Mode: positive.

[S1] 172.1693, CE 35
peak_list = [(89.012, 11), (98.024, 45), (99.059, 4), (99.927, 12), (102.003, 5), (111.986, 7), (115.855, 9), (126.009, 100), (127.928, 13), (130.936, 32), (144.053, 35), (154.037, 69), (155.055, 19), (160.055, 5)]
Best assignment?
Ion formula probably C10H22NO+. A better scan would help confirm this. Some main peaks are unassigned, so the spectrum may be mixed. Eluted at 1446 s.

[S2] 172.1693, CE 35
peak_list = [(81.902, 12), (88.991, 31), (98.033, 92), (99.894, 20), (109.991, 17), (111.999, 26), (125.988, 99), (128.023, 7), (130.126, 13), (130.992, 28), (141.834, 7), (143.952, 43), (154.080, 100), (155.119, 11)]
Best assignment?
Ion formula probably C10H22NO+. Some main peaks are unassigned, so the spectrum may be mixed. Eluted at 1448 s.

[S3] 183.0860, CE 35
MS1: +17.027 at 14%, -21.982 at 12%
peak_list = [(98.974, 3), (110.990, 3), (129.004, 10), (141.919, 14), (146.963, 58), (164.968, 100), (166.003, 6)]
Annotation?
Ion formula probably C6H15O6+. Some main peaks are unassigned, so the spectrum may be mixed. Eluted at 1460 s.

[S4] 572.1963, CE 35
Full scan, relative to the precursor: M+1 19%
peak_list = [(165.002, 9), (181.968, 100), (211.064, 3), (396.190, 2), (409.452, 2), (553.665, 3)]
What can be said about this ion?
Unassigned. Eluted at 1495 s.

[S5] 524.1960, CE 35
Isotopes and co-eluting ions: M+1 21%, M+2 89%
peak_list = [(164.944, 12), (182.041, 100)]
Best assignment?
Ranked ion formulas (unconfirmed): C17H40N3O9P2S+, score 0.16. Eluted at 1509 s.

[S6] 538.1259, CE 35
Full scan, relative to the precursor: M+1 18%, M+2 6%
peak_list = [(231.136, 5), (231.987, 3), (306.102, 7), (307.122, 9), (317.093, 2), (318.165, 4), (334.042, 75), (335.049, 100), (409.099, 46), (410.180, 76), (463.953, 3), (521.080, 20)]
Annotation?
Ranked ion formulas (unconfirmed): C21H29KN3O9S+, score 0.16. Eluted at 1511 s.

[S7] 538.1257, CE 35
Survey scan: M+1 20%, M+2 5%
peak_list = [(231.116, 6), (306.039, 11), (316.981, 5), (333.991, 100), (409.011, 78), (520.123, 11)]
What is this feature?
Ranked ion formulas (unconfirmed): C27H25NO9P+, score 0.31. Eluted at 1522 s.

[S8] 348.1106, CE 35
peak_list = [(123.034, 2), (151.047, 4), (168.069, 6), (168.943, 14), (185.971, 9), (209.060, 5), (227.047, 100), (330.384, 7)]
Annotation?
Ranked ion formulas (unconfirmed): C14H22NO7S+, score 0.25. Eluted at 1543 s.

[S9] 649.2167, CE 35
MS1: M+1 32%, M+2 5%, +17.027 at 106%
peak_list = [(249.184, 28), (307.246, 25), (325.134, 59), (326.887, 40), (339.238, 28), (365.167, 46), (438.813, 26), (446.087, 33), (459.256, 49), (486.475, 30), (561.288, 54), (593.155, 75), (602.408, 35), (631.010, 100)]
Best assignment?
Losses from the precursor: C4H8 to 593.155. Eluted at 1545 s.

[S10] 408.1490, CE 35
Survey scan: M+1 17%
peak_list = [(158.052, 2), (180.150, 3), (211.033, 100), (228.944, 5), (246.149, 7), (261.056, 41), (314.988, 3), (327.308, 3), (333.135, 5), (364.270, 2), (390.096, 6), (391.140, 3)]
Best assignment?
No confident match or formula. Eluted at 1553 s.

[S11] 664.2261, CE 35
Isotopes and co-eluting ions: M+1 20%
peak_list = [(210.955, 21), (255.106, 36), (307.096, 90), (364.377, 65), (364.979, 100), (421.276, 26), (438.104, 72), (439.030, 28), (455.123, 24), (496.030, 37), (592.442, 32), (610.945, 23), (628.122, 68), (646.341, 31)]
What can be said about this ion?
Ranked ion formulas (unconfirmed): C30H39N3O12P+, score 0.10. Eluted at 1572 s.

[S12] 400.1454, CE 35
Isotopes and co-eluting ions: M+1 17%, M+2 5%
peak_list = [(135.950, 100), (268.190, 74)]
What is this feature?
Ranked ion formulas (unconfirmed): C18H27ClN3O3S+, score 0.10. Eluted at 1578 s.

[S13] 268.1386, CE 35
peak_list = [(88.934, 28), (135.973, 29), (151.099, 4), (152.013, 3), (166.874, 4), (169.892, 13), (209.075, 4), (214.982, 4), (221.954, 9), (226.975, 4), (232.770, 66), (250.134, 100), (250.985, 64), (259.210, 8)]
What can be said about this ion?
Ion formula probably C10H22NO7+. Some main peaks are unassigned, so the spectrum may be mixed. Eluted at 1582 s.

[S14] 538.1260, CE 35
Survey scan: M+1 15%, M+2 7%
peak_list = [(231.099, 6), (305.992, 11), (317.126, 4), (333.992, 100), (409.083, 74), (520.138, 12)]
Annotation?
Ranked ion formulas (unconfirmed): C27H25NO9P+, score 0.31. Losses from the precursor: C5H7NO3 to 409.083. Eluted at 1596 s.

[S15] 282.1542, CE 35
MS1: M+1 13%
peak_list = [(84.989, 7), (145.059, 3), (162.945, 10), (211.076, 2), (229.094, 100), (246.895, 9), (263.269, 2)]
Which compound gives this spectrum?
Ranked ion formulas (unconfirmed): C11H24NO7+, score 0.34. Eluted at 1610 s.

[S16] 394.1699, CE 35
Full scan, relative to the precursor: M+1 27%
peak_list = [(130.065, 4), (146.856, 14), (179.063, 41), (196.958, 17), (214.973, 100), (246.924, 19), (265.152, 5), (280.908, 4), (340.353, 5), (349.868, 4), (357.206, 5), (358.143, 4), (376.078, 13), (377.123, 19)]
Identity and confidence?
Ion formula probably C16H28NO10+. A better scan would help confirm this. Some main peaks are unassigned, so the spectrum may be mixed. Eluted at 1611 s.

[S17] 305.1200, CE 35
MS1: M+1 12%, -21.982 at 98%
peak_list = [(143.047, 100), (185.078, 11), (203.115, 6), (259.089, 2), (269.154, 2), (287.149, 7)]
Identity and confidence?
Ranked ion formulas (unconfirmed): C11H22NaO8+, score 0.11. Eluted at 1674 s.

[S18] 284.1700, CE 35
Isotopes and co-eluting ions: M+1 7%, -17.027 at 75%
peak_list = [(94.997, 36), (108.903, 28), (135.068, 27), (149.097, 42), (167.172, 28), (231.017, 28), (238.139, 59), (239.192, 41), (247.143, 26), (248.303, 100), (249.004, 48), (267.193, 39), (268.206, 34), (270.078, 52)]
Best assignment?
Not annotated. Eluted at 1690 s.

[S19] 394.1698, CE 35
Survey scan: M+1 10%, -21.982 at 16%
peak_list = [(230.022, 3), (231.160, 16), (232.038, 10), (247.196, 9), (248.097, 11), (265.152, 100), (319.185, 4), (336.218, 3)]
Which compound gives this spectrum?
Unassigned. Eluted at 1706 s.

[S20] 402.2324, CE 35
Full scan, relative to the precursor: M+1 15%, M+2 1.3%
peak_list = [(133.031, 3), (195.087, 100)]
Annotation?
Ranked ion formulas (unconfirmed): C16H36NO10+, score 0.37. Eluted at 1720 s.

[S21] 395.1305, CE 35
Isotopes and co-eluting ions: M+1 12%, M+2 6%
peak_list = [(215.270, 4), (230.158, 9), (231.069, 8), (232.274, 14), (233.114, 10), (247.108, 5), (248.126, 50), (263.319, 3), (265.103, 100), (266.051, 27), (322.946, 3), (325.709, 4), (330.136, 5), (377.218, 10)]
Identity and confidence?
Ranked ion formulas (unconfirmed): C15H27N2O6S2+, score 0.09. Eluted at 1720 s.

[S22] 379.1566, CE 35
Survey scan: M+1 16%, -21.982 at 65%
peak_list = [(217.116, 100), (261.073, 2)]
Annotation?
Ion formula probably C14H28NaO10+. A better scan would help confirm this. Some main peaks are unassigned, so the spectrum may be mixed. Eluted at 1725 s.

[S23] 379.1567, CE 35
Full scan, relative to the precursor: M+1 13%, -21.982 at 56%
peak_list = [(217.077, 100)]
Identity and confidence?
Ion formula probably C14H28NaO10+. A better scan would help confirm this. Some main peaks are unassigned, so the spectrum may be mixed. Eluted at 1728 s.

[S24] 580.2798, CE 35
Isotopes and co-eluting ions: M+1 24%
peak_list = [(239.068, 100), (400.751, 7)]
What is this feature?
Ranked ion formulas (unconfirmed): C35H38N3O5+, score 0.11. Eluted at 1732 s.

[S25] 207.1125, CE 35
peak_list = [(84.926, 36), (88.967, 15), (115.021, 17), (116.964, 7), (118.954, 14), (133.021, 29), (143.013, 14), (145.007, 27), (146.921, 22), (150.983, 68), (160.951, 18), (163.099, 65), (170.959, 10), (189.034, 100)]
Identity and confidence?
Ion formula probably C11H15N2O2+. Some main peaks are unassigned, so the spectrum may be mixed. Eluted at 1777 s.

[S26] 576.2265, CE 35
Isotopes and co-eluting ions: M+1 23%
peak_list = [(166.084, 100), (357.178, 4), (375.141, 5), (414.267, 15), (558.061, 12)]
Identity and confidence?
No annotation. Eluted at 1782 s.

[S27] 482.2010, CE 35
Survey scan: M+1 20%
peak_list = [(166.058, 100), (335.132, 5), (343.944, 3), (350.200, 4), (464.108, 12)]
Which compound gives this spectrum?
No annotation. Eluted at 1794 s.

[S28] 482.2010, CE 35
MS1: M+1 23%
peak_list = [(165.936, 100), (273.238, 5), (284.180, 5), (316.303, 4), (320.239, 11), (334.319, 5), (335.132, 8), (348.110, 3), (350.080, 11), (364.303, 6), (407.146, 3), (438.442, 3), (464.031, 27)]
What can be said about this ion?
Ranked ion formulas (unconfirmed): C19H38N3O5P2S+, score 0.17. Eluted at 1797 s.

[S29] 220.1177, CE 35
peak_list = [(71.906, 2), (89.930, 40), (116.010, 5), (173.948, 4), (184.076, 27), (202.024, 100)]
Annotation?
Ion formula probably C9H18NO5+. Some main peaks are unassigned, so the spectrum may be mixed. Eluted at 1835 s.

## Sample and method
Listed for the study as a whole: Petroselinum crispum, blank sample
Mass spectrometer: LTQ-FT (Thermo Fisher Scientific)
Sample: treatment: greenhouse grown; tissue: shoot; organism: Petroselinum crispum
Study: LC-MS analysis of parsley
Accession: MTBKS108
